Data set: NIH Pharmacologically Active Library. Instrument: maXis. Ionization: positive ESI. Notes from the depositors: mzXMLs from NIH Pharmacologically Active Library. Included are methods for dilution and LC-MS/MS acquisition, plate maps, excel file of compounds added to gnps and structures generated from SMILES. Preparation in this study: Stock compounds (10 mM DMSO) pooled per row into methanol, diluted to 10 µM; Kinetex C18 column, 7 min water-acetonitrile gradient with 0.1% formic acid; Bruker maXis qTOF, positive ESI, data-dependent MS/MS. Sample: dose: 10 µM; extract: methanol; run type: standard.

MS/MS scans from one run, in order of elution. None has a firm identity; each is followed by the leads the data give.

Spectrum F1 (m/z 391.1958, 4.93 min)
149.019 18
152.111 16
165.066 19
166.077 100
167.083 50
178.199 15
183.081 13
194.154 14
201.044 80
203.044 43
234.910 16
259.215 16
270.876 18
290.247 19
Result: Tentatively Meclizine, Cc1cccc(CN2CCN(C(c3ccccc3)c3ccc(Cl)cc3)CC2)c1 (C25H27ClN2, [M+H]+). Much of the strong signal is not assigned to this ion.

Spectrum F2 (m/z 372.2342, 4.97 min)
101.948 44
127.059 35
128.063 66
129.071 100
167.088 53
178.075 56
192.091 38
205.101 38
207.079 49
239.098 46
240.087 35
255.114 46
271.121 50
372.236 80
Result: Tentative composition C26H30NO+. This scan alone may not settle the call. Much of the strong signal is not assigned to this ion.

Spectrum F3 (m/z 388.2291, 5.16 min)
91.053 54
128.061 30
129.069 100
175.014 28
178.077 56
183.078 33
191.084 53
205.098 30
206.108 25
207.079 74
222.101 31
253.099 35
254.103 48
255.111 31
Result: Peaks explained: 207.079 C15H11O+, 129.069 C10H9+. Tentative composition C26H30NO2+.
Possible structures for C26H29NO2 [M+H]+ (probability): tamoxifen N-oxide, CCC(=C(c1ccccc1)c1ccc(OCC[N+](C)(C)[O-])cc1)c1ccccc1 0.24 | 4-Hydroxytamoxifen, CCC(=C(c1ccc(O)cc1)c1ccc(OCCN(C)C)cc1)c1ccccc1 0.06 | Droloxifene, CCC(=C(c1ccc(OCCN(C)C)cc1)c1cccc(O)c1)c1ccccc1 0.04 | something else 0.66

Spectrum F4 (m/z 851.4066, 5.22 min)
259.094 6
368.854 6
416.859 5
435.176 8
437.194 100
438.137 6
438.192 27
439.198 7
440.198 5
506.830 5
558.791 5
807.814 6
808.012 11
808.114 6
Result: Tentative composition C48H60NaO12+. This scan alone may not settle the call.

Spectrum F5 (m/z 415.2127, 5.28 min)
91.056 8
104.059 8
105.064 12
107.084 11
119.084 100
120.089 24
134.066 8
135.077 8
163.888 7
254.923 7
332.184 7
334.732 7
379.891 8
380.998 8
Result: Tentative composition C22H32NaO6+.

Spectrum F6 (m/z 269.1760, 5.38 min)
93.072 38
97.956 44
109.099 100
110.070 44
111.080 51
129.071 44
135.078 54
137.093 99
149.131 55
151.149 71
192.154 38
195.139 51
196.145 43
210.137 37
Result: Fragments: 195.139 C12H19O2+, 151.149 C11H19+, 149.131 C11H17+, 135.078 C9H11O+, 111.080 C7H11O+, 109.099 C8H13+. Tentative composition C15H25O4+. Much of the strong signal is not assigned to this ion.

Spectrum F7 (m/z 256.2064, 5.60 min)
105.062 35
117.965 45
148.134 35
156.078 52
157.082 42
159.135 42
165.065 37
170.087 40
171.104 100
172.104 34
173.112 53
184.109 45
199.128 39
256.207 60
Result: Tentative composition C18H26N+. This scan alone may not settle the call. Much of the strong signal is not assigned to this ion.

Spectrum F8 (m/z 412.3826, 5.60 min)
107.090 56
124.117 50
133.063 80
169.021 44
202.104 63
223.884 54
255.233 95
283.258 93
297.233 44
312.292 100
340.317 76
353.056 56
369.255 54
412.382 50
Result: Tentative composition C25H50NO3+. This scan alone may not settle the call. Much of the strong signal is not assigned to this ion.
